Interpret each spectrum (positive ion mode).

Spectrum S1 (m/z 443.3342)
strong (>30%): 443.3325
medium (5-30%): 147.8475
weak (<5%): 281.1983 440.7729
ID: Tentative composition C23H48NaO6+. This scan alone may not settle the call. It comes off at 7.4 min.

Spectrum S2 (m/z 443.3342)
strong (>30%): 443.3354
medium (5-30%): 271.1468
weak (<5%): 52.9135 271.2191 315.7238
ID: Tentative composition C23H48NaO6+. This scan alone may not settle the call. It comes off at 8.4 min.

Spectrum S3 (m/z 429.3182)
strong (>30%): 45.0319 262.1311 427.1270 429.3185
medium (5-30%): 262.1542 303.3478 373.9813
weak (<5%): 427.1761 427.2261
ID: Tentative composition C22H46NaO6+. This scan alone may not settle the call. Some main peaks are unassigned, so the spectrum may be mixed. It comes off at 8.2 min.

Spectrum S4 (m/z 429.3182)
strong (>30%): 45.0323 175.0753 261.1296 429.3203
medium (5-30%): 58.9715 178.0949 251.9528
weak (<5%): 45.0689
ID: Ion formula C22H46NaO6+; adduct and structure open. This scan alone may not settle the call. It comes off at 7.7 min.

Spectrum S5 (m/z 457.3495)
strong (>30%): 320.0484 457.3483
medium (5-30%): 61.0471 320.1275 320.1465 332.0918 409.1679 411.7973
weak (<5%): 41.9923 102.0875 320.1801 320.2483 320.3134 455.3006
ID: Tentative composition C24H50NaO6+. This scan alone may not settle the call. It comes off at 8.5 min.

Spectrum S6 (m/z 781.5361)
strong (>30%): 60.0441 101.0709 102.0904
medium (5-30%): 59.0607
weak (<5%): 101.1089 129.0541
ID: Fragments with one fitting formula: 101.0709 C4H9N2O+, 60.0441 C2H6NO+, 59.0607 C2H7N2+. It comes off at 7.2 min.

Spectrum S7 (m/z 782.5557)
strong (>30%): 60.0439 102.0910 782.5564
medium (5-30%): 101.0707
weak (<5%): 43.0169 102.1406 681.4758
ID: Fragments with one fitting formula: 102.0910 C5H12NO+, 101.0707 C4H9N2O+, 60.0439 C2H6NO+. It comes off at 7.2 min.

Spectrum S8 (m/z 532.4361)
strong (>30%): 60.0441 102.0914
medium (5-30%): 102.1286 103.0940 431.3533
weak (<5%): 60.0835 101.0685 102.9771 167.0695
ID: Ranked ion formulas (unconfirmed): C33H58NO4+ 0.76. If C33H58NO4+: assigned ions: 167.0695 C9H11O3+, 102.0914 C5H12NO+, 60.0441 C2H6NO+. It comes off at 7.0 min.

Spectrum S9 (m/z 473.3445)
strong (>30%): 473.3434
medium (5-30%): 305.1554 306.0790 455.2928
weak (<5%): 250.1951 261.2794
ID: [M+Na]+ of C24H50O7; a weak lead is Hexaethylene glycol monododecyl ether, CCCCCCCCCCCCOCCOCCOCCOCCOCCOCCO or something close to it. Class: Organooxygen compounds. It comes off at 8.4 min.
Peaks:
473.3434: C24H50NaO7+ (precursor)
305.1554: C12H26NaO7+
Possible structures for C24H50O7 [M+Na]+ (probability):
Hexaethylene glycol monododecyl ether, CCCCCCCCCCCCOCCOCCOCCOCCOCCOCCO (0.55)
not listed (0.45)

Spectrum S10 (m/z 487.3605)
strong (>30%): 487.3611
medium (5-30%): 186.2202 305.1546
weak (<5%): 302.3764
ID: Tentative composition C25H52NaO7+. This scan alone may not settle the call. It comes off at 7.1 min.

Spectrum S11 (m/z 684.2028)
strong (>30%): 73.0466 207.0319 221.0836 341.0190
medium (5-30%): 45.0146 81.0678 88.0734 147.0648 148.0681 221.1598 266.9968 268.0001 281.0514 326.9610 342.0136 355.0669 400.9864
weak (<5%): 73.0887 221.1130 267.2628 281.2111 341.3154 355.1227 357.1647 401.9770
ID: Likely siloxane background ion. It comes off at 7.3 min.

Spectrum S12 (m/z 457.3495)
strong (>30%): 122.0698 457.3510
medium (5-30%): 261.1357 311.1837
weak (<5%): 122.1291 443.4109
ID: Tentative composition C24H50NaO6+. This scan alone may not settle the call. It comes off at 8.1 min.
Possible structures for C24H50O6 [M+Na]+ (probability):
CCCCCCCCCCCCCCOCCOCCOCCOCCOCCO (0.25)
not listed (0.75)

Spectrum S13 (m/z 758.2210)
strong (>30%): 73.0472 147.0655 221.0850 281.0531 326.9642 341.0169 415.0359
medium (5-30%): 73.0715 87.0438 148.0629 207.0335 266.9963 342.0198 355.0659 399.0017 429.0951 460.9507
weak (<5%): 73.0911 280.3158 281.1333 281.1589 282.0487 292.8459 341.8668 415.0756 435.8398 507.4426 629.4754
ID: Likely siloxane background ion. It comes off at 7.5 min.

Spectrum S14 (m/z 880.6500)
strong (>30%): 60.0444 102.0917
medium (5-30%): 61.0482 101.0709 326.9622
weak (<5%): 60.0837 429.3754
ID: Fragments with one fitting formula: 102.0917 C5H12NO+, 101.0709 C4H9N2O+, 60.0444 C2H6NO+. It comes off at 7.1 min.

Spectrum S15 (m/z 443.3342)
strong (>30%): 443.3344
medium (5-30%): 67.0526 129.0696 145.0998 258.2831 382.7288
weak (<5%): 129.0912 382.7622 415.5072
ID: Tentative composition C23H48NaO6+. This scan alone may not settle the call. It comes off at 8.1 min.

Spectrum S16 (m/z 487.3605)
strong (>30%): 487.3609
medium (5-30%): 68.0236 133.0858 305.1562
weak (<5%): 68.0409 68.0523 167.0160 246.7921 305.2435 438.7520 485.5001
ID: [M+Na]+ of C25H52O7; a weak lead is CCCCCCCCCCCCCOCCOCCOCCOCCOCCOCCO or something close to it. This scan alone may not settle the call. It comes off at 7.8 min.
Peaks:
487.3609: C25H52NaO7+ (precursor)
305.1562: C12H26NaO7+
Possible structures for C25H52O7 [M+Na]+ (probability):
CCCCCCCCCCCCCOCCOCCOCCOCCOCCOCCO (0.50)
CC(C)CCCCCCCCCCOCCOCCOCCOCCOCCOCCO (0.03)
not listed (0.47)

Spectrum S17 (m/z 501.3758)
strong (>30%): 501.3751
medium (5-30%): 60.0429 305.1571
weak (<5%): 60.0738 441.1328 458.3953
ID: Tentative composition C26H54NaO7+. This scan alone may not settle the call. It comes off at 7.7 min.

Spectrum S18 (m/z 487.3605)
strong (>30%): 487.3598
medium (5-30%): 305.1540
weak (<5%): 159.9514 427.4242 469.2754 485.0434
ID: Tentative composition C25H52NaO7+. This scan alone may not settle the call. It comes off at 8.6 min.

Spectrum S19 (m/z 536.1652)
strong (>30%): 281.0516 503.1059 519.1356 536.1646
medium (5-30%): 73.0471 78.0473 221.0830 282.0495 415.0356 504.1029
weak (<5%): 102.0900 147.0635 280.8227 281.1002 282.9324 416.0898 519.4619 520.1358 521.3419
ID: Likely siloxane background ion. It comes off at 7.7 min.

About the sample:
Sample origin: Thapsia garganica
Preparation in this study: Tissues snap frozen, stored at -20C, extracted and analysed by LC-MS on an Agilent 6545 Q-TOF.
Study: Thapsia Chemical Defense
